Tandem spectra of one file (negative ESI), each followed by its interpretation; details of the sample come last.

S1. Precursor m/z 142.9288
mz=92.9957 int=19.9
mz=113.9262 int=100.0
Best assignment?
Reads as inorganic or metal-containing ion. A better scan would help confirm this.

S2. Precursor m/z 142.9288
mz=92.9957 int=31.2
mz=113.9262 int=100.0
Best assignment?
Reads as inorganic or metal-containing ion. A better scan would help confirm this.

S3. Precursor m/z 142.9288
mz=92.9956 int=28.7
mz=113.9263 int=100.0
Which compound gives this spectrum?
Reads as inorganic or metal-containing ion. A better scan would help confirm this.

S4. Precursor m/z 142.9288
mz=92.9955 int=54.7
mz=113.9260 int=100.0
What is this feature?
Reads as inorganic or metal-containing ion. A better scan would help confirm this.

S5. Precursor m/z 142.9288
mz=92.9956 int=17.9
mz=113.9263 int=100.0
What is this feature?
Reads as inorganic or metal-containing ion. A better scan would help confirm this.

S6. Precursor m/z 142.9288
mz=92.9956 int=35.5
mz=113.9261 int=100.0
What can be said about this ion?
Reads as inorganic or metal-containing ion. A better scan would help confirm this.

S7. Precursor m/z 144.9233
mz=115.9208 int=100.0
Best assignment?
Reads as inorganic or metal-containing ion.

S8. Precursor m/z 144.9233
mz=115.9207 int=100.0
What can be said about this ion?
Reads as inorganic or metal-containing ion.

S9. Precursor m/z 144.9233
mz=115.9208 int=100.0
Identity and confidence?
Reads as inorganic or metal-containing ion.

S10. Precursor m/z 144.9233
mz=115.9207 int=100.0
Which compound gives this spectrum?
Reads as inorganic or metal-containing ion.

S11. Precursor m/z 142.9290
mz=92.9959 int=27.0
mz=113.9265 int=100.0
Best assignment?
Reads as inorganic or metal-containing ion. A better scan would help confirm this.

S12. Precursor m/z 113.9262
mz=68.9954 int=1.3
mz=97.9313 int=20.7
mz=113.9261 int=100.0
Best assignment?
Reads as inorganic or metal-containing ion. A better scan would help confirm this.

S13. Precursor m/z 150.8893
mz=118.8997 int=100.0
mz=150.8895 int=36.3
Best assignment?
Reads as inorganic or metal-containing ion. A better scan would help confirm this.

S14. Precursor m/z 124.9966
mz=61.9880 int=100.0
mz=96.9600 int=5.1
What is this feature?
Reads as inorganic or metal-containing ion. A better scan would help confirm this.

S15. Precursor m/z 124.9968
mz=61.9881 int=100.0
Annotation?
Reads as inorganic or metal-containing ion. A better scan would help confirm this.

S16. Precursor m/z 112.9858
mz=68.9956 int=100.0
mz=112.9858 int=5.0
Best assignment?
[M-H]- of C2HF3O2, probably Trifluoroacetic acid, O=C(O)C(F)(F)F. Class: Carboxylic acids and derivatives.
Peak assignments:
- 112.9858 = precursor
- 68.9956 = CF3- (CO2 lost)
Candidates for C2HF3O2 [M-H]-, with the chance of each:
- 81% Trifluoroacetic acid, O=C(O)C(F)(F)F
- 19% none of these

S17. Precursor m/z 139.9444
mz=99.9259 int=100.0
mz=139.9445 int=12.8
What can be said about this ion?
Reads as inorganic or metal-containing ion. A better scan would help confirm this.

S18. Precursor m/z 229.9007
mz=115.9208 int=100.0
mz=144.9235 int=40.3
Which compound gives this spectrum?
Reads as inorganic or metal-containing ion.

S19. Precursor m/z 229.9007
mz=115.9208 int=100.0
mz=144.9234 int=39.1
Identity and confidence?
Reads as inorganic or metal-containing ion.
